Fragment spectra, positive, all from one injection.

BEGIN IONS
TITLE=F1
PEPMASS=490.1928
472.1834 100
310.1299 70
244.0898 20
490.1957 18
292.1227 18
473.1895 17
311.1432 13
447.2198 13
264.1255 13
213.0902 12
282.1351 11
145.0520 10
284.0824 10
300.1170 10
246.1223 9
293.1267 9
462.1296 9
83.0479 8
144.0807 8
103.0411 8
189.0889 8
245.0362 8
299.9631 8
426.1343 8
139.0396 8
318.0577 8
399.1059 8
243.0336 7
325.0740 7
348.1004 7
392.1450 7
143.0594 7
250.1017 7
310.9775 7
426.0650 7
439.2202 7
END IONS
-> Best ion formula, uncertain: C21H32NO12+. A better scan would help confirm this. RT = 1.4 min.
Peaks:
  139.0396 C7H7O3+
  144.0807 C10H10N+
  145.0520 C9H7NO+•
  244.0898 C18H12O+•
  282.1351 C14H20NO5+
  310.1299 C15H20NO6+
  472.1834 C21H30NO11+
  490.1957 C21H32NO12+ (precursor)

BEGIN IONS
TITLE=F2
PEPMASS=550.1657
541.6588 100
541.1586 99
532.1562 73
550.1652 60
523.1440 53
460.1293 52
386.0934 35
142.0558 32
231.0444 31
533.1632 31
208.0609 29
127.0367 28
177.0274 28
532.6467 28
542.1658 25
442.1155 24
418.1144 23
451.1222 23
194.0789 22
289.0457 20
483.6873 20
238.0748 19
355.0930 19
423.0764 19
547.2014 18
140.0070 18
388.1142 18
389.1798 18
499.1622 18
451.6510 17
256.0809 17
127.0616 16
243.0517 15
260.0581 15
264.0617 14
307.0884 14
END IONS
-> Precursor loses H2O to 532.1562, C6H10O5 to 388.1142. RT = 1.5 min

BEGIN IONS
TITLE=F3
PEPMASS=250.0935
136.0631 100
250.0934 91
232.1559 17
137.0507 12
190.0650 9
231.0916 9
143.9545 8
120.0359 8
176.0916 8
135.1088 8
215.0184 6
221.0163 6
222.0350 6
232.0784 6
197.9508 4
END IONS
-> Likely formula C10H11N5O3 ([M+H]+, ion C10H12N5O3+). A better scan would help confirm this. RT = 1.2 min.
Ranked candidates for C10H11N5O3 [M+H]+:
  Nc1ncnc2c1ncn2C1OC(CO)C=C1O, p=0.08
  Nc1ncnc2c1ncn2C1C=C(O)C(CO)O1 (in silico), p=0.05
  Nc1ncnc2c1ncn2C1OC(CO)C2OC21, p=0.03
  not listed, p=0.84
Peaks:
  136.0631 C7H8N2O+•
  250.0934 C10H12N5O3+ (precursor)

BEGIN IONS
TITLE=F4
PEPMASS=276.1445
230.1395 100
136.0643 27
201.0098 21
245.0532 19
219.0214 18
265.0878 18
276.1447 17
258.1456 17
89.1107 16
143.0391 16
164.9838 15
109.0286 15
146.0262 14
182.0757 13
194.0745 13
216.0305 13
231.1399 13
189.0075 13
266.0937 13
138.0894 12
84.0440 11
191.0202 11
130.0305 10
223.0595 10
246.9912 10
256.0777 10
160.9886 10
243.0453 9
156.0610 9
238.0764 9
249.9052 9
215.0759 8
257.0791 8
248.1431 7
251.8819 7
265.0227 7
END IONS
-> Best ion formula, uncertain: C12H22NO6+. A better scan would help confirm this. Much of the strong signal is not assigned to this ion. RT = 1.2 min

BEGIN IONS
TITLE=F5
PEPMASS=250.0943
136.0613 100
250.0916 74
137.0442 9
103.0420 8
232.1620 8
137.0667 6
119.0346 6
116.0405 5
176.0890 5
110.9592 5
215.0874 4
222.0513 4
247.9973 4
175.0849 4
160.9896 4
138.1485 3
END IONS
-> No confident match or formula. RT = 1.2 min

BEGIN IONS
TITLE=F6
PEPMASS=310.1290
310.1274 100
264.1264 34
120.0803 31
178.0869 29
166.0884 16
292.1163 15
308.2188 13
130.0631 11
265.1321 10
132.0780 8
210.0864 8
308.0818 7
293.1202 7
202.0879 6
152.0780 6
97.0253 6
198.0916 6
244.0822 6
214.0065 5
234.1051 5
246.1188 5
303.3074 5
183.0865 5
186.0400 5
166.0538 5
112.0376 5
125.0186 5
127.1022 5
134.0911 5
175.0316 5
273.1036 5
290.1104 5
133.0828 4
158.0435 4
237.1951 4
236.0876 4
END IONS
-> Best ion formula, uncertain: C15H20NO6+. RT = 1.2 min

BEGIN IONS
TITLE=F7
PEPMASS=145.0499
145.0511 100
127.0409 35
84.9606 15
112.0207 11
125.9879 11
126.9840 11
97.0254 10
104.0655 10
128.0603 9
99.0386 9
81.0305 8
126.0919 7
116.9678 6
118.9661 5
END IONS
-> Best ion formula, uncertain: C6H9O4+. RT = 1.5 min

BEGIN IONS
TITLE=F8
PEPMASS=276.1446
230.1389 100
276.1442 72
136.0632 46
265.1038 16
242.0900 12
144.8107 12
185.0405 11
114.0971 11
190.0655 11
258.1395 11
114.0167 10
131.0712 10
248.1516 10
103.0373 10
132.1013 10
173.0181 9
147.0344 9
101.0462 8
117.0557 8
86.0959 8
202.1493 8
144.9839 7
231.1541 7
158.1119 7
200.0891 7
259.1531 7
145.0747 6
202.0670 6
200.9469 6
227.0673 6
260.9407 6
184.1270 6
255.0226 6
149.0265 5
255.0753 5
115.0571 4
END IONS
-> Best ion formula, uncertain: C12H22NO6+. RT = 1.2 min

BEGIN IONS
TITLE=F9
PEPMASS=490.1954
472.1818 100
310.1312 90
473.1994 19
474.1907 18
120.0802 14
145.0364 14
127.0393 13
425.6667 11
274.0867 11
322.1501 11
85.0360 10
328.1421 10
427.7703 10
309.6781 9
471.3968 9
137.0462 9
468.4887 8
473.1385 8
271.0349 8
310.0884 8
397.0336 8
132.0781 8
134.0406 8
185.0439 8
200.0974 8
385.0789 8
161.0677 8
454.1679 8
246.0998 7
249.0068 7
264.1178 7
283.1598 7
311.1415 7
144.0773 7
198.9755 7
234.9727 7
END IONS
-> Best ion formula, uncertain: C21H32NO12+. A better scan would help confirm this. RT = 1.6 min

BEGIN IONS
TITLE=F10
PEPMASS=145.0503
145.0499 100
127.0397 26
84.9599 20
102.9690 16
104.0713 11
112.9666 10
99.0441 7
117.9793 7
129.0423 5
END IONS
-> The ion is C6H9O4+. RT = 1.5 min

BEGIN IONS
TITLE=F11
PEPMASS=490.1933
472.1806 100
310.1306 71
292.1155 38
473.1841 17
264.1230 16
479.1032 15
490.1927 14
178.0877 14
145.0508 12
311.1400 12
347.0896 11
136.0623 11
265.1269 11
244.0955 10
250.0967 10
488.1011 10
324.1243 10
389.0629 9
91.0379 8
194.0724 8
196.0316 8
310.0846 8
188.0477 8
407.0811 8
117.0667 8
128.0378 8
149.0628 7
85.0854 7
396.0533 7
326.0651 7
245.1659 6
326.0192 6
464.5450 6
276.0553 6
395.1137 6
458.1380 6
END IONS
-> Best ion formula, uncertain: C21H32NO12+. RT = 1.4 min.
Peaks:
  244.0955 C11H16O6+•
  264.1230 C14H18NO4+
  276.0553 C6H14NO11+
  310.1306 C15H20NO6+
  324.1243 C19H18NO4+
  472.1806 C21H30NO11+
  490.1927 C21H32NO12+ (precursor)

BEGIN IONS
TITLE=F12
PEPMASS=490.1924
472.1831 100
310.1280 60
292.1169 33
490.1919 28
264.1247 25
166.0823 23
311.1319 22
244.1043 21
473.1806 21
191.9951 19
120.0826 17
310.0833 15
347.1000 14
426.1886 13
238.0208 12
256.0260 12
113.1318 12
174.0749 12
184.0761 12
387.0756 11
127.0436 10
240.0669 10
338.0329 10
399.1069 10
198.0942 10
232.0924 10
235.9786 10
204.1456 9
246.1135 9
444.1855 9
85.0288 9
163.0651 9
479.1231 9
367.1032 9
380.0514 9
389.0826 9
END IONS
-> Best ion formula, uncertain: C21H32NO12+. RT = 1.5 min.
Peaks:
  85.0288 C4H5O2+
  113.1318 C8H17+
  184.0761 C12H10NO+
  238.0208 C6H8NO9+
  240.0669 C14H10NO3+
  244.1043 C7H18NO8+
  246.1135 C14H16NO3+
  264.1247 C14H18NO4+
  310.0833 C18H14O5+•
  310.1280 C15H20NO6+
  444.1855 C20H30NO10+
  472.1831 C21H30NO11+
  490.1919 C21H32NO12+ (precursor)

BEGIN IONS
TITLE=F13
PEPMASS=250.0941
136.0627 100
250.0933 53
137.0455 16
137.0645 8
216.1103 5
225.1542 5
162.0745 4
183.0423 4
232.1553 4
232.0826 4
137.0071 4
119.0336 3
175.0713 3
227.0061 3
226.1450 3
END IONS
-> The ion is C10H12N5O3+. RT = 1.2 min.
Ranked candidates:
  Adenosine, Nc1ncnc2c1ncn2C1OC(CO)C(O)C1O as [M+H-H2O]+, p=0.30
  Nc1ncnc2c1ncn2C1OC(CO)=CC1O as [M+H]+, p=0.07
  5-(6-aminopurin-9-yl)-3-hydroxyoxolane-2-carbaldehyde, Nc1ncnc2c1ncn2C1CC(O)C(C=O)O1 as [M+H]+, p=0.05
  not listed, p=0.58
Peaks:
  136.0627 C5H6N5+
  137.0455 C5H5N4O+
  250.0933 C10H12N5O3+ (precursor)

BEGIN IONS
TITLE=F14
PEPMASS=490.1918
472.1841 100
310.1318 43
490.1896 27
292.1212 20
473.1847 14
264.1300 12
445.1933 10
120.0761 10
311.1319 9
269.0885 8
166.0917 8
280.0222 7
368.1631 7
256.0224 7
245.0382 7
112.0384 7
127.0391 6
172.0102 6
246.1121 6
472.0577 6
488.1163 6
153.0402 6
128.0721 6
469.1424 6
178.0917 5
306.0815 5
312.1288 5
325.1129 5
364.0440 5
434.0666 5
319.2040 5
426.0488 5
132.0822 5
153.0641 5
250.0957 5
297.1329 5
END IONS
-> Best ion formula, uncertain: C21H32NO12+. A better scan would help confirm this. RT = 1.5 min.
Peaks:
  127.0391 C6H7O3+
  153.0402 C4H9O6+
  246.1121 C14H16NO3+
  269.0885 C9H17O9+
  297.1329 C15H21O6+
  306.0815 C11H16NO9+
  312.1288 C11H22NO9+
  325.1129 C12H21O10+
  445.1933 C20H31NO10+•
  472.1841 C21H30NO11+
  490.1896 C21H32NO12+ (precursor)

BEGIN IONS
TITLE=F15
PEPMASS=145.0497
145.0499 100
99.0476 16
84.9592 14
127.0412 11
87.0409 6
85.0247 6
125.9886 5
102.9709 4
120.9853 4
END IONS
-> Best ion formula, uncertain: C6H9O4+. RT = 1.5 min

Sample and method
Organism or sample type: Mus musculus
Acquired on: maXis
Sample metadata: material: liver; treatment: saline, Streptococcus
Project: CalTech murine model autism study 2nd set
